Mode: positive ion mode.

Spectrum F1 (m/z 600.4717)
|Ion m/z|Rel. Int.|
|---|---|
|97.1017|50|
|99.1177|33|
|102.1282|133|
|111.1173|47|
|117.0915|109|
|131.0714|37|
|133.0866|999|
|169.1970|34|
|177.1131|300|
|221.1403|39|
[M+NH4]+ of C30H62O10; probably Polidocanol, CCCCCCCCCCCCOCCOCCOCCOCCOCCOCCOCCOCCOCCO or a near isomer. Estimated probability 0.75. Elutes at 7.3 min.
Possible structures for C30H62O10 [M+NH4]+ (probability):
  75% Polidocanol, CCCCCCCCCCCCOCCOCCOCCOCCOCCOCCOCCOCCOCCO
  25% not listed
Annotated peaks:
  97.1017: C7H13+
  111.1173: C8H15+
  117.0915: C6H13O2+
  133.0866: C6H13O3+
  177.1131: C8H17O4+

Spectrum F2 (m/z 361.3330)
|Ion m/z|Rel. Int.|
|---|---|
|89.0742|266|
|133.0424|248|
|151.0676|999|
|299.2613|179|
Composition C21H45O4+; not identified further. This scan alone may not settle the call. Some main peaks are unassigned, so the spectrum may be mixed. Elutes at 7.2 min.

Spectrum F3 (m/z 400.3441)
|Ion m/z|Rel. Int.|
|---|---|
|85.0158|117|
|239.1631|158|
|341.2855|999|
Composition C23H46NO4+; not identified further. Some main peaks are unassigned, so the spectrum may be mixed. Elutes at 7.4 min.

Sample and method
Organism: Homo sapiens
Mass spectrometer: LTQ Orbitrap Velos
Treatment: viral protein NSP11 plasmid
Material: cells
Time: 48 h
Strain: HEK293T
Data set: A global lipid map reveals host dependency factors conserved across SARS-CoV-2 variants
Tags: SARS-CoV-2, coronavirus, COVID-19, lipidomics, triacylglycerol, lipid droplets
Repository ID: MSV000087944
